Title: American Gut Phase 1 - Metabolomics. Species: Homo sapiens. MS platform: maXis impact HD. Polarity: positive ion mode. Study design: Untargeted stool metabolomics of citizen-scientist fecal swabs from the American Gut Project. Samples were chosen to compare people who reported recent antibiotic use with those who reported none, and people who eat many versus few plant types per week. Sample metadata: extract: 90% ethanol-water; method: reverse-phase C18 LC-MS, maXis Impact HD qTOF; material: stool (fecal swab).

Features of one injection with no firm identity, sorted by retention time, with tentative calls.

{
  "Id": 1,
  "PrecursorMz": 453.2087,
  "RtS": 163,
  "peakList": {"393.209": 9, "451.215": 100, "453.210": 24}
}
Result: Ion formula probably C18H38KO10+. Another ion of the same compound would help confirm this. Much of the strong signal is not assigned to this ion.

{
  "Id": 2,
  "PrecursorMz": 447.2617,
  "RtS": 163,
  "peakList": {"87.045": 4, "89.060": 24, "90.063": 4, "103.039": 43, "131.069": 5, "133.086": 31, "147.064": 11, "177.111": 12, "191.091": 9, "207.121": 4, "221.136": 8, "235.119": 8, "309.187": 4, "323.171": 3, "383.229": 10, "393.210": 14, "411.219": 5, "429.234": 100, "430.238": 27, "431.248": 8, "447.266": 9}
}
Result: By mass alone: 103.039 C4H7O3+, 89.060 C4H9O2+. Commonly read as 89.060 (polyethylene glycol unit), though other structures fit.

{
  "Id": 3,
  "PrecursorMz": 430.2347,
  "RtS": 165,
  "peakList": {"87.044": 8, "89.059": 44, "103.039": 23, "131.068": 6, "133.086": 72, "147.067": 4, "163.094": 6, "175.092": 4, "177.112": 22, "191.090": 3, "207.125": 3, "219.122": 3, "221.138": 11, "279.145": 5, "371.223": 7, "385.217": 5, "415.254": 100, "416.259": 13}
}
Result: By mass alone: 103.039 C4H7O3+, 89.059 C4H9O2+, 87.044 C4H7O2+. Commonly read as 89.059 (polyethylene glycol unit), though other structures fit.

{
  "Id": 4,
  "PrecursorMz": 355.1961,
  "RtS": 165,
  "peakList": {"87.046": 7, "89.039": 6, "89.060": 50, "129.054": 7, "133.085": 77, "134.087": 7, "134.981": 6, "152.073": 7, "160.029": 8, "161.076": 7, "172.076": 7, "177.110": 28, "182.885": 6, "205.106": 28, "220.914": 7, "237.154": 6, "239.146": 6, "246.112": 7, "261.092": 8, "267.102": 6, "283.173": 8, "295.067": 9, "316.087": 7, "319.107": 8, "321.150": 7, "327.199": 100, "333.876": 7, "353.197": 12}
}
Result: Ion formula probably C15H31O9+. This scan alone may not settle the call.
Chance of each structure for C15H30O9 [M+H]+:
  O=C(O)CCOCCOCCOCCOCCOCCOCCO 25%
  COC(=O)COCCOCCOCCOCCOCCOCCO 6%
  other 69%

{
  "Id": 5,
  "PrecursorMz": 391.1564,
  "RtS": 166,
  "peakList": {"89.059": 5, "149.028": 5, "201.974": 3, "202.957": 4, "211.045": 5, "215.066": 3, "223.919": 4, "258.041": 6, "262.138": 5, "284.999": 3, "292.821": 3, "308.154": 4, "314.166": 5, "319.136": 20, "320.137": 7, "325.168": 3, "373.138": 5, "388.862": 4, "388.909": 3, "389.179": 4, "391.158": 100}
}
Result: Ion formula probably C22H20FN4O2+.
Chance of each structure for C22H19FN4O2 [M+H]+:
  Cc1cccc(-n2cc(-c3ccc(F)cc3)c3c(NC(=CO)CO)ncnc32)c1 11%
  other 89%

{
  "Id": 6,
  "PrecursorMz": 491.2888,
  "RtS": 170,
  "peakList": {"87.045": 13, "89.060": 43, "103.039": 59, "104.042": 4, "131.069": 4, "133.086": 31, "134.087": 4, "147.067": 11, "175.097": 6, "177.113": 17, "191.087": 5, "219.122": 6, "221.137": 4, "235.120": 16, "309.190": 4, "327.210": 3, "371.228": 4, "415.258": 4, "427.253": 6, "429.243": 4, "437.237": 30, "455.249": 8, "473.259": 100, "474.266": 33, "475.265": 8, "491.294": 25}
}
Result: Ion formula probably C28H44O5P+. This spectrum alone may not be enough to confirm it.

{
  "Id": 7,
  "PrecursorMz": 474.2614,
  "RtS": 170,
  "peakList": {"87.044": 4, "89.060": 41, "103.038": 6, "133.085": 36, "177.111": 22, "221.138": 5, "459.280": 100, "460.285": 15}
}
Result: By mass alone: 103.038 C4H7O3+, 89.060 C4H9O2+. Commonly read as 89.060 (polyethylene glycol unit), though other structures fit.

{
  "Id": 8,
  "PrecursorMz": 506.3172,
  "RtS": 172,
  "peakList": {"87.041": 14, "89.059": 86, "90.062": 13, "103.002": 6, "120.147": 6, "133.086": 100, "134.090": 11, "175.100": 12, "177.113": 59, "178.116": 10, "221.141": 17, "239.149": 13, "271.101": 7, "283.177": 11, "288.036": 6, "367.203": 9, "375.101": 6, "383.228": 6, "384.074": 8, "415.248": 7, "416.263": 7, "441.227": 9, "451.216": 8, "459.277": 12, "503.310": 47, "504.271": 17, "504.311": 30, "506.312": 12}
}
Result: Ion C21H48NO12+, likely [M+NH4]+ of C21H44O12; structure open. This scan alone may not settle the call.
